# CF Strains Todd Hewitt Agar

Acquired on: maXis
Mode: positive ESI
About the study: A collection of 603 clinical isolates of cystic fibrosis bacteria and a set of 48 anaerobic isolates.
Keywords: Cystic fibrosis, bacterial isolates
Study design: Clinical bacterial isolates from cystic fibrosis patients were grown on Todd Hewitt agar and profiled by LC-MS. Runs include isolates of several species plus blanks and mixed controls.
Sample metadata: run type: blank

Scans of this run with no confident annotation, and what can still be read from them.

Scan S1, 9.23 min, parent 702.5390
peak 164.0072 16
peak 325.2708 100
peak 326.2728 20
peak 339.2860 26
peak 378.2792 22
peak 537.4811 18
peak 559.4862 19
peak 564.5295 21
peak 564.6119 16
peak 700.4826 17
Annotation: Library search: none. No confident formula.

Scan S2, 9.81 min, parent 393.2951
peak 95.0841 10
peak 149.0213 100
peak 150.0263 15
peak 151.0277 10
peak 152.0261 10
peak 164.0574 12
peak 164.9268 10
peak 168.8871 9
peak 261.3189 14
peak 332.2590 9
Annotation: [M+Na]+ of C22H42O4; best candidate, uncertain: Di(2-ethylhexyl) adipate, CCCCC(CC)COC(=O)CCCCC(=O)OCC(CC)CCCC. Class: Fatty Acyls. A better scan would help confirm this.
Chance of each structure for C22H42O4 [M+Na]+: Di(2-ethylhexyl) adipate, CCCCC(CC)COC(=O)CCCCC(=O)OCC(CC)CCCC 0.60 | Dioctyl adipate, CCCCCCCCOC(=O)CCCCC(=O)OCCCCCCCC 0.13 | bis(6-methylheptyl) hexanedioate, CC(C)CCCCCOC(=O)CCCCC(=O)OCCCCCC(C)C 0.03 | other 0.24

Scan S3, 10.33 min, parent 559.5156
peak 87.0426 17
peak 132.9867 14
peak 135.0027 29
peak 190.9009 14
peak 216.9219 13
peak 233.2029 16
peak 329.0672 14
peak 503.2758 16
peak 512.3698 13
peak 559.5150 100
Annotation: Ion formula probably C34H68N2NaO2+. Another ion of the same compound would help confirm this. Some main peaks are unassigned, so the spectrum may be mixed.

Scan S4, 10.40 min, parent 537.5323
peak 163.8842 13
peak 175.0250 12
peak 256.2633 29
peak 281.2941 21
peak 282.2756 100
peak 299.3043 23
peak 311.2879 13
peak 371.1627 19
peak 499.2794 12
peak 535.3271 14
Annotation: Ion formula probably C34H69N2O2+. A better scan would help confirm this. Some main peaks are unassigned, so the spectrum may be mixed.

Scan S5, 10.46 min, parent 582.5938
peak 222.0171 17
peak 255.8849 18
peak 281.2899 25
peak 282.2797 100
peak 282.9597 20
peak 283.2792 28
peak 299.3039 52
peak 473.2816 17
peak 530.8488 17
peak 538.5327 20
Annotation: Ion formula C36H76N3O2+; adduct and structure open. Another ion of the same compound would help confirm this. Some main peaks are unassigned, so the spectrum may be mixed.

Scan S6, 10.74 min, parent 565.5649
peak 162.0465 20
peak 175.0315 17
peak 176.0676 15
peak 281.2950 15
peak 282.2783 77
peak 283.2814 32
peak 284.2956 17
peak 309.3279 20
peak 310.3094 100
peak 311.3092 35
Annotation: Tentatively N-[2-(hexadecanoylamino)ethyl]octadecanamide, CCCCCCCCCCCCCCCCCC(=O)NCCNC(=O)CCCCCCCCCCCCCCC or a related isomer (C36H72N2O2, [M+H]+). A better scan would help confirm this.
Annotated peaks: 281.2950 C18H37N2+ | 282.2783 C18H36NO+ | 284.2956 C18H38NO+ | 309.3279 C20H41N2+ | 310.3094 C20H40NO+
Chance of each structure for C36H72N2O2 [M+H]+: N-[2-(hexadecanoylamino)ethyl]octadecanamide, CCCCCCCCCCCCCCCCCC(=O)NCCNC(=O)CCCCCCCCCCCCCCC 0.69 | other 0.31

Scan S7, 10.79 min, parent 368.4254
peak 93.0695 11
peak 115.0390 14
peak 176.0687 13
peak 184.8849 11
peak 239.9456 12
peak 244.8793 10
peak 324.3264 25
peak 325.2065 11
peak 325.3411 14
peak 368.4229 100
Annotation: Ion formula probably C25H54N+. A better scan would help confirm this.

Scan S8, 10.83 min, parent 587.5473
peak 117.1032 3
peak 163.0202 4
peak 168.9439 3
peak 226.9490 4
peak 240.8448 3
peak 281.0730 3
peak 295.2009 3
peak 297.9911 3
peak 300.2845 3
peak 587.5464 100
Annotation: Ion formula probably C36H72N2NaO2+. Another ion of the same compound would help confirm this.
